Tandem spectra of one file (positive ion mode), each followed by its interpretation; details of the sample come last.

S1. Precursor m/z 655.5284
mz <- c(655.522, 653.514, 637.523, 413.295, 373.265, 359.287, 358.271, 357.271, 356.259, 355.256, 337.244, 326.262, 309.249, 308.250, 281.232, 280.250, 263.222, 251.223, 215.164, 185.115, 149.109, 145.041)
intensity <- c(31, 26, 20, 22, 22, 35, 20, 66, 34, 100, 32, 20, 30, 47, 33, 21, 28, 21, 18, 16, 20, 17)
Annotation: Ion formula probably C37H71N2O7+. The call may need more than this one scan. Retention time: 9.2 min.

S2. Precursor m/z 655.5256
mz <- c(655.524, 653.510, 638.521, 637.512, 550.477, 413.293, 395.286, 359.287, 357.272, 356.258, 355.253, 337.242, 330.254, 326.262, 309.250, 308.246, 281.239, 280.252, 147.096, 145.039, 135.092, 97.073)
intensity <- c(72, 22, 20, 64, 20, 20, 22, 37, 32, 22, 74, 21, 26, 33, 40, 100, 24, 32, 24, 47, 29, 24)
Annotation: Mass differences fit H2O to 637.512. Retention time: 9.2 min.

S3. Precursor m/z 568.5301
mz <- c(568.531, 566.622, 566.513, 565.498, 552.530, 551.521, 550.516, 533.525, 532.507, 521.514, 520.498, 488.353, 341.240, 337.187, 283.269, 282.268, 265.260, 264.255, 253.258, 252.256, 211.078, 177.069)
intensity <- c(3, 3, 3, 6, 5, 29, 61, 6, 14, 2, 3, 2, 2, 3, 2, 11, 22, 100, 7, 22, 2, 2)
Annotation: Mass differences fit H2O to 550.516, 2 H2O to 532.507. Retention time: 9.3 min.

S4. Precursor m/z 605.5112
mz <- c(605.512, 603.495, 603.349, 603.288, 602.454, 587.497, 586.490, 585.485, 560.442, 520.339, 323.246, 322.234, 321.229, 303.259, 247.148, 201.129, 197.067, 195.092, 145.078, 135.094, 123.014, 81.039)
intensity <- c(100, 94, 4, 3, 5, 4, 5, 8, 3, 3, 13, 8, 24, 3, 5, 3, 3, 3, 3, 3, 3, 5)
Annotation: Ranked ion formulas (unconfirmed): C33H69N2O7+, score 0.61. Top candidate: [M+H]+ of C33H68N2O7. Under C33H69N2O7+: fragments: 587.497 C33H67N2O6+, 321.229 C16H33O6+, 247.148 C19H19+. Retention time: 9.3 min.

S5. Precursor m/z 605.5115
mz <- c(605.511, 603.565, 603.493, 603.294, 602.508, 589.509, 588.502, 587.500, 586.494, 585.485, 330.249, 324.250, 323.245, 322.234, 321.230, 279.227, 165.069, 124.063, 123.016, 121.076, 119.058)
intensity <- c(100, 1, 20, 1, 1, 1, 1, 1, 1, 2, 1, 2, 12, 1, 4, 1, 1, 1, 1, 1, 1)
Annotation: Ranked ion formulas (unconfirmed): C33H69N2O7+, score 0.69. Top candidate: [M+H]+ of C33H68N2O7. Under C33H69N2O7+: assigned ions: 587.500 C33H67N2O6+, 165.069 C13H9+. Retention time: 9.3 min.

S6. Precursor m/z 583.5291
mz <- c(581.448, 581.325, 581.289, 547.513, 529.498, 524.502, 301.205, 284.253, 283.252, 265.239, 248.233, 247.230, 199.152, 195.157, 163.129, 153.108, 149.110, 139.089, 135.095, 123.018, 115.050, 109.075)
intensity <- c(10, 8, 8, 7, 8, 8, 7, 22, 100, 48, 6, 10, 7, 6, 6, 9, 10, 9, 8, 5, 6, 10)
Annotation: Fragments with one fitting formula: 123.018 C5H3N2O2+, 115.050 C4H7N2O2+. Retention time: 9.4 min.

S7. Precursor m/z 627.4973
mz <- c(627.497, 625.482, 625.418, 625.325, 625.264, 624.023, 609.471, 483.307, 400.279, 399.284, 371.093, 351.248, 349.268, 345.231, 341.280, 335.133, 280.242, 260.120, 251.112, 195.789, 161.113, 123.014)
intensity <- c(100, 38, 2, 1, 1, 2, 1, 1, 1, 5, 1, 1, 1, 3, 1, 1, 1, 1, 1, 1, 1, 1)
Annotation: Ranked ion formulas (unconfirmed): C35H67N2O7+, score 0.16. Retention time: 9.4 min.

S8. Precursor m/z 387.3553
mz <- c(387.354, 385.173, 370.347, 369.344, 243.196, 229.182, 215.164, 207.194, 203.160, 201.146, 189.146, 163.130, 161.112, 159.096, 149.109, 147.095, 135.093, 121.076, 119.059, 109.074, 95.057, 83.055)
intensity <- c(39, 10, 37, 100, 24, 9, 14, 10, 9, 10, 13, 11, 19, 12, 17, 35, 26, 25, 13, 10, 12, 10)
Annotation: Fragments with one fitting formula: 121.076 C7H9N2+. Retention time: 9.4 min.

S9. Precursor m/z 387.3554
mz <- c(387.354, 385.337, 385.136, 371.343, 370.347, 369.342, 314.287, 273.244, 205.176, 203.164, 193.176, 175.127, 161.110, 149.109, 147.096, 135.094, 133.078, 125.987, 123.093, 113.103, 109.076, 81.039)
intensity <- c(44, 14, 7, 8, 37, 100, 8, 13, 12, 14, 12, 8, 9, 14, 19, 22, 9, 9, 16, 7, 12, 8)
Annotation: Mass differences fit H2O to 369.342. Fragments with one fitting formula: 123.093 C7H11N2+, 109.076 C6H9N2+. Retention time: 9.4 min.

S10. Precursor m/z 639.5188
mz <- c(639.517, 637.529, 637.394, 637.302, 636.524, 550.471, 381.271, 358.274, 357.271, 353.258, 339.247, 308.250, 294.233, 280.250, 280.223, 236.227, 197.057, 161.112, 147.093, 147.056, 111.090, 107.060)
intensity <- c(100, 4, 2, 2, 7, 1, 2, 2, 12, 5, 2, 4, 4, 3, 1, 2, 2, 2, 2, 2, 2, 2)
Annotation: Fragments with one fitting formula: 107.060 C6H7N2+. Retention time: 9.4 min.

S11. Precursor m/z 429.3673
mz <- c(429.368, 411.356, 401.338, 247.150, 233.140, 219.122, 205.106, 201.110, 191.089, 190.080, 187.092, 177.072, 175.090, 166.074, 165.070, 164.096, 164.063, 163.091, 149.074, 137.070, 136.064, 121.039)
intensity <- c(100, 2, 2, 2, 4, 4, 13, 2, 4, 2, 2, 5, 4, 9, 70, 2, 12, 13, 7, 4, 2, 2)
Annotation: No annotation. Retention time: 9.4 min.

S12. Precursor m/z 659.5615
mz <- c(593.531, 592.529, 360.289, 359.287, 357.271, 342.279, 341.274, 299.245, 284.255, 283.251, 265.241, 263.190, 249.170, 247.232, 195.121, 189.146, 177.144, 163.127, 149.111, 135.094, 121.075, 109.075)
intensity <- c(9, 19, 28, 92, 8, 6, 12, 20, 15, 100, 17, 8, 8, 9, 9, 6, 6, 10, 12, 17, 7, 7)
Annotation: Fragments with one fitting formula: 121.075 C7H9N2+, 109.075 C6H9N2+. Retention time: 9.5 min.

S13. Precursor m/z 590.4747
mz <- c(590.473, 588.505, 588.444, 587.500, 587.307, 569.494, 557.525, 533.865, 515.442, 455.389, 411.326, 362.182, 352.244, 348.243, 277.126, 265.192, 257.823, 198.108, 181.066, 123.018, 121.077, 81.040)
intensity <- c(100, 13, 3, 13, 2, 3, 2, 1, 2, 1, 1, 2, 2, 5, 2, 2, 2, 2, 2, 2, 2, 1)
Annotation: Mass differences fit C2H5NO2 to 515.442. Fragments with one fitting formula: 123.018 C5H3N2O2+. Retention time: 9.5 min.

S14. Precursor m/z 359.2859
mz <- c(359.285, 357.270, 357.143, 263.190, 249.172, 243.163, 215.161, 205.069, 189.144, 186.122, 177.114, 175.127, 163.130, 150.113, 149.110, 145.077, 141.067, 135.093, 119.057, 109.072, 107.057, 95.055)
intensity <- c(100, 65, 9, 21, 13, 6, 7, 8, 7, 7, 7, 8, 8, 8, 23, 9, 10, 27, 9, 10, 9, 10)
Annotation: No confident match or formula. Retention time: 9.5 min.

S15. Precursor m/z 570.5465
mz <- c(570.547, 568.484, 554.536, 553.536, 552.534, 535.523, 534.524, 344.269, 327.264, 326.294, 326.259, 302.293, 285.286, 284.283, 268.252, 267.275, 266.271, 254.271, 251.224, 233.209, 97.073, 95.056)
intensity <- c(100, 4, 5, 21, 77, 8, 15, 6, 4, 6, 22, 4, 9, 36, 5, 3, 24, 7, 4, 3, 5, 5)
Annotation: Mass differences fit H2O to 552.534, 2 H2O to 534.524. Retention time: 9.5 min.

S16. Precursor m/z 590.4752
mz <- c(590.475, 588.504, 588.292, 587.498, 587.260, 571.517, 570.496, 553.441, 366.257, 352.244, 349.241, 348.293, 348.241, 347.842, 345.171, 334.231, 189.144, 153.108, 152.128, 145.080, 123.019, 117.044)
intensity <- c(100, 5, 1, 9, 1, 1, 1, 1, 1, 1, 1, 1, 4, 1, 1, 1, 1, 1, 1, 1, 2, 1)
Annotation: Fragments with one fitting formula: 123.019 C5H3N2O2+, 117.044 C7H5N2+. Retention time: 9.5 min.

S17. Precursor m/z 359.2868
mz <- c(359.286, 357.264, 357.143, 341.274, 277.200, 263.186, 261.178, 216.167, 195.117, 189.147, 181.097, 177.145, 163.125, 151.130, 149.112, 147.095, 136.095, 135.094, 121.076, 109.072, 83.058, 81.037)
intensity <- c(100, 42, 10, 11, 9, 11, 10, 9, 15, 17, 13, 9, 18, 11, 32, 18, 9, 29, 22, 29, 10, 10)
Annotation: Mass differences fit H2O to 341.274. Fragments with one fitting formula: 121.076 C7H9N2+. Retention time: 9.6 min.

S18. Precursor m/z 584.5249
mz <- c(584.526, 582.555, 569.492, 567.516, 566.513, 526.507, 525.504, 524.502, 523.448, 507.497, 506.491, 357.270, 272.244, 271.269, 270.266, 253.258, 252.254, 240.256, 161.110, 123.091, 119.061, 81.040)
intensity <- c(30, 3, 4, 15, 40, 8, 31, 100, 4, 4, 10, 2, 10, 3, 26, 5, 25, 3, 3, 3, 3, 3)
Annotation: Mass differences fit H2O to 566.513, C2H4O2 to 524.502. Retention time: 9.6 min.

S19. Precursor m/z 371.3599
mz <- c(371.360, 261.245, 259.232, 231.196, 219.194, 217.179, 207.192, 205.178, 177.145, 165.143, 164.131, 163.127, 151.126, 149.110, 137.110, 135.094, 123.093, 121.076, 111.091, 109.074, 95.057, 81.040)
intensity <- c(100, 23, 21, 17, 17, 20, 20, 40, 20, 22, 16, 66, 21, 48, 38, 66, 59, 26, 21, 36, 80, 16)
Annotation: Fragments with one fitting formula: 123.093 C7H11N2+, 121.076 C7H9N2+, 111.091 C6H11N2+. Retention time: 9.6 min.

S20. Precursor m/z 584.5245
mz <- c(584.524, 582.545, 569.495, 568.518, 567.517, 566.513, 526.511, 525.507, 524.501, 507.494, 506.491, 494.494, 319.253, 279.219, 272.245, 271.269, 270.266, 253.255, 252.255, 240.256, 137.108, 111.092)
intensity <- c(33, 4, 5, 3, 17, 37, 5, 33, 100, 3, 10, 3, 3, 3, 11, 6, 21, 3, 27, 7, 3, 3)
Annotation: Mass differences fit H2O to 566.513, C2H4O2 to 524.501. Retention time: 9.6 min.

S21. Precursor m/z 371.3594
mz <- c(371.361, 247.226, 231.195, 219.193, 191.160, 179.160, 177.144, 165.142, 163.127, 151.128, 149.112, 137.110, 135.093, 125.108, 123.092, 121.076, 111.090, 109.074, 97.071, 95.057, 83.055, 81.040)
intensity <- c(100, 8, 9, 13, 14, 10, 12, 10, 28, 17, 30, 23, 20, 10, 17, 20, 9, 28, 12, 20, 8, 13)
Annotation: Fragments with one fitting formula: 125.108 C7H13N2+, 123.092 C7H11N2+, 121.076 C7H9N2+. Retention time: 9.6 min.

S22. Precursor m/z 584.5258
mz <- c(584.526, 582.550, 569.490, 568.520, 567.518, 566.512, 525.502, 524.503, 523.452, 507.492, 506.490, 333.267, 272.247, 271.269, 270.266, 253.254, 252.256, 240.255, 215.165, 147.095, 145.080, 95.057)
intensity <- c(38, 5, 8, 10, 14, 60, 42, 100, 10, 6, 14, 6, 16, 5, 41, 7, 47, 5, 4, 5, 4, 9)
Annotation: Mass differences fit H2O to 566.512, C2H4O2 to 524.503. Retention time: 9.6 min.

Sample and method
Source: Homo sapiens
Instrument: maXis
Sample: treatment: storage in 95% ethanol; material: feces on swab
Dataset: 20200205 FecalKit LCMS Evaluation
Accession: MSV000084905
